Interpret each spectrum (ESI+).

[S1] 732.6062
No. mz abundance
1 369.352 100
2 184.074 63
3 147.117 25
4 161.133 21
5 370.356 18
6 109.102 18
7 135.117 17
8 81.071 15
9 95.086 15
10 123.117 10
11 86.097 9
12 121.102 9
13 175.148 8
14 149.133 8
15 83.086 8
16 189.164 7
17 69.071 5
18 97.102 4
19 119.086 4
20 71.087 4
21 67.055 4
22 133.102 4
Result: By mass alone: 121.102 C9H13+, 109.102 C8H13+, 95.086 C7H11+, 86.097 C5H12N+, 83.086 C6H11+, 81.071 C6H9+. No formula scored well. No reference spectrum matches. RT 979 s.

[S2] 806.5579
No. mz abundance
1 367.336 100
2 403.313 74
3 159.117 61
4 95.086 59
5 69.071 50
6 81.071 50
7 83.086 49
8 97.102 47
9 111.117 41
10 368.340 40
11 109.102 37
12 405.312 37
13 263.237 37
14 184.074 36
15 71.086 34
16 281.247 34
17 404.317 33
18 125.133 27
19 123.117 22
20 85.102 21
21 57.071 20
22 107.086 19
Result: By mass alone: 125.133 C9H17+, 111.117 C8H15+, 109.102 C8H13+, 107.086 C8H11+, 97.102 C7H13+, 95.086 C7H11+, 85.102 C6H13+, 83.086 C6H11+, 81.071 C6H9+, 71.086 C5H11+, 69.071 C5H9+, 57.071 C4H9+. No formula scored well. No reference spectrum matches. RT 986 s.

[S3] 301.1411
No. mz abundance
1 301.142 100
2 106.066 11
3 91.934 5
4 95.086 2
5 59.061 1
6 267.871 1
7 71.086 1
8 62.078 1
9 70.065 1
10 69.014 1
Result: Tentative composition C16H22NaO4+. This scan alone may not settle the call. RT 1027 s.

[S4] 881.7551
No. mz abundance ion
1 881.757 100 precursor
2 95.086 18 C7H11+
3 81.071 13 C6H9+
4 67.055 13 C5H7+
5 69.071 13 C5H9+
6 83.086 12 C6H11+
7 109.102 9 C8H13+
8 577.515 9 C35H70NaO4+
9 580.530 9
10 599.500 8 C37H68NaO4+
11 97.102 7 C7H13+
12 121.102 7 C9H13+
13 71.086 6 C5H11+
14 603.541 6
15 91.929 6
16 578.521 6
17 579.528 5
18 581.534 5
19 97.975 4
20 625.519 4 C39H70NaO4+
21 135.117 4 C10H15+
22 85.102 4 C6H13+
Result: C55H102NaO6+; most likely C55H102O6 as [M+Na]+. No structure assigned. Class: Glycerolipids. RT 1004 s.

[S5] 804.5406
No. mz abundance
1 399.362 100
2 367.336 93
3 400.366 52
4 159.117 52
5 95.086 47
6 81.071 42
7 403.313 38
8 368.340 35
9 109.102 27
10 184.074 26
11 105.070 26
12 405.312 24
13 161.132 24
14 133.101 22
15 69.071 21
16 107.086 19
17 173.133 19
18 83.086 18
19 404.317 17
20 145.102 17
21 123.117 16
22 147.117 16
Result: By mass alone: 123.117 C9H15+, 109.102 C8H13+, 107.086 C8H11+, 105.070 C8H9+, 95.086 C7H11+, 83.086 C6H11+, 81.071 C6H9+, 69.071 C5H9+. No formula scored well. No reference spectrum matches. RT 980 s.

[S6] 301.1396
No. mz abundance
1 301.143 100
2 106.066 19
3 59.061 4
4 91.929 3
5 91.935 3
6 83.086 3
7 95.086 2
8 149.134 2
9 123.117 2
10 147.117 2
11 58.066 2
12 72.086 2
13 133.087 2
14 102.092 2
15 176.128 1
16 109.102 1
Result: Tentative composition C16H22NaO4+. This scan alone may not settle the call. RT 1001 s.

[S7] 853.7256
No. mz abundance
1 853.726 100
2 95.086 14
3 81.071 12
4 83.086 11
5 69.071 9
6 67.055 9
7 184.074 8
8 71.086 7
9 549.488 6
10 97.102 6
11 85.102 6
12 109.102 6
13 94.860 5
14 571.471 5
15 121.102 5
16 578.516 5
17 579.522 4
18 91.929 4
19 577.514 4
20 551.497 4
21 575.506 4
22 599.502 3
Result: By mass alone: 121.102 C9H13+, 109.102 C8H13+, 97.102 C7H13+, 95.086 C7H11+, 85.102 C6H13+, 83.086 C6H11+, 81.071 C6H9+, 71.086 C5H11+, 69.071 C5H9+, 67.055 C5H7+. No formula scored well. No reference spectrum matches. RT 985 s.

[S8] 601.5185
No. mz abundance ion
1 601.520 100 precursor
2 81.071 32 C6H9+
3 95.086 32 C7H11+
4 67.055 26 C5H7+
5 69.071 16 C5H9+
6 93.071 15 C7H9+
7 109.102 14 C8H13+
8 83.086 13 C6H11+
9 107.086 12 C8H11+
10 91.929 8
11 121.101 7 C9H13+
12 135.117 7 C10H15+
13 123.117 7 C9H15+
14 97.102 6 C7H13+
15 79.055 6 C6H7+
16 91.935 4
17 55.055 3 C4H7+
18 57.071 3 C4H9+
19 71.087 3 C5H11+
20 149.133 3 C11H17+
21 105.070 2 C8H9+
22 161.133 2 C12H17+
Result: C39H69O4+; most likely C39H70O5 as [M+H-H2O]+. No structure assigned. Class: Glycerolipids. RT 996 s.

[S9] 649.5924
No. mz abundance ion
1 81.071 100 C6H9+
2 649.589 58 precursor
3 95.086 39 C7H11+
4 361.310 34 C24H41O2+
5 91.931 29
6 93.071 29 C7H9+
7 369.352 27 C27H45+
8 373.309 26 C25H41O2+
9 109.102 25 C8H13+
10 107.086 21 C8H11+
11 147.117 21 C11H15+
12 133.101 19 C10H13+
13 121.102 18 C9H13+
14 67.055 17 C5H7+
15 119.086 16 C9H11+
16 149.133 15 C11H17+
17 135.117 15 C10H15+
18 97.102 13 C7H13+
19 79.055 9 C6H7+
20 105.071 8 C8H9+
21 83.086 8 C6H11+
22 175.148 8 C13H19+
Result: Tentatively the lipid CE 18:2 (C45H76O2, [M+H]+). RT 1024 s.

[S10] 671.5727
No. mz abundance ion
1 671.574 100 precursor
2 303.229 16 C18H32NaO2+
3 399.363 7
4 91.930 6
5 95.086 4 C7H11+
6 161.133 4 C12H17+
7 147.117 3 C11H15+
8 109.102 2 C8H13+
9 149.133 2 C11H17+
10 69.071 2 C5H9+
11 369.351 2
12 119.086 1 C9H11+
13 367.336 1
14 67.055 1 C5H7+
15 105.071 1 C8H9+
16 83.086 1 C6H11+
17 81.071 1 C6H9+
18 159.118 1 C12H15+
19 135.117 1 C10H15+
20 280.979 1
21 399.411 1
22 100.017 1
Result: C45H76NaO2+; most likely C45H76O2 as [M+Na]+. No structure assigned. Class: Steroids and steroid derivatives. RT 1022 s.

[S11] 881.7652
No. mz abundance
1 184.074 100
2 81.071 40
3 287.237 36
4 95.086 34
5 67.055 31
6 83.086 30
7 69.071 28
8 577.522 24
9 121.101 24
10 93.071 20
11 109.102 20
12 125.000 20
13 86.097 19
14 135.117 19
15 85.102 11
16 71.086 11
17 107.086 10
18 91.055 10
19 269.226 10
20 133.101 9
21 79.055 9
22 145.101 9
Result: By mass alone: 109.102 C8H13+, 107.086 C8H11+, 95.086 C7H11+, 93.071 C7H9+, 91.055 C7H7+, 86.097 C5H12N+, 85.102 C6H13+, 83.086 C6H11+, 81.071 C6H9+, 79.055 C6H7+, 71.086 C5H11+, 69.071 C5H9+, 67.055 C5H7+. No formula scored well. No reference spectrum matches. RT 982 s.

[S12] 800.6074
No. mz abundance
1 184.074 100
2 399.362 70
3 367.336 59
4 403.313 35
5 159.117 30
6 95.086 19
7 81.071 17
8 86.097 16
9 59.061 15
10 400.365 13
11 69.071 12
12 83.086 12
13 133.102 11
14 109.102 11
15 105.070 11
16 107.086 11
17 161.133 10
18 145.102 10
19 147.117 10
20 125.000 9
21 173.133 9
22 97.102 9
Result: By mass alone: 145.102 C11H13+, 133.102 C10H13+, 109.102 C8H13+, 107.086 C8H11+, 105.070 C8H9+, 97.102 C7H13+, 95.086 C7H11+, 86.097 C5H12N+, 83.086 C6H11+, 81.071 C6H9+, 69.071 C5H9+, 59.061 C2H7N2+. No formula scored well. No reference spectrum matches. RT 982 s.

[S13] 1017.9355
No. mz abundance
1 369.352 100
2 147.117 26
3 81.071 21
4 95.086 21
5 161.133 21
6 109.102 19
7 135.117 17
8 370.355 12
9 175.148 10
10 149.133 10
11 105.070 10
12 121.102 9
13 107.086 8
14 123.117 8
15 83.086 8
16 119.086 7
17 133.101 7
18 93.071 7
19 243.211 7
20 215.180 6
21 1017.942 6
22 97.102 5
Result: By mass alone: 109.102 C8H13+, 107.086 C8H11+, 105.070 C8H9+, 97.102 C7H13+, 95.086 C7H11+, 93.071 C7H9+, 83.086 C6H11+, 81.071 C6H9+. No formula scored well. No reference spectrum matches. RT 1023 s.

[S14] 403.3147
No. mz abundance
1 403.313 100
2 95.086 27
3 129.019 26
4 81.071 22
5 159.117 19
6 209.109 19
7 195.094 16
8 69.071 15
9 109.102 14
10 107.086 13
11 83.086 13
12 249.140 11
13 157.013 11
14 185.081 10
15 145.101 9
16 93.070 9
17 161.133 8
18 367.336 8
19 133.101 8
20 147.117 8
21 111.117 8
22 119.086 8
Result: By mass alone: 111.117 C8H15+, 109.102 C8H13+, 107.086 C8H11+, 95.086 C7H11+, 93.070 C7H9+, 83.086 C6H11+, 81.071 C6H9+, 69.071 C5H9+. No formula scored well. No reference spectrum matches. RT 1019 s.

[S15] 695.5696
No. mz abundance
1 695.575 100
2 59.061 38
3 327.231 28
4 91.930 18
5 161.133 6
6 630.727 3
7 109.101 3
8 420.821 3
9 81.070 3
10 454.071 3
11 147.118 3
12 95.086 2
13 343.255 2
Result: Tentative composition C47H76NaO2+. This scan alone may not settle the call. RT 1011 s.

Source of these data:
Organism or sample type: Homo sapiens
MS platform: Q-Exactive
Study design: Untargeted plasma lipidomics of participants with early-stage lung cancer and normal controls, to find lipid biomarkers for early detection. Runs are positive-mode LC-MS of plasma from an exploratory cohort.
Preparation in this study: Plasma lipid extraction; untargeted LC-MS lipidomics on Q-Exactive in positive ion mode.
Clinical group: early-stage lung cancer
Method: positive mode LC-MS, Q-Exactive
Material: plasma
Data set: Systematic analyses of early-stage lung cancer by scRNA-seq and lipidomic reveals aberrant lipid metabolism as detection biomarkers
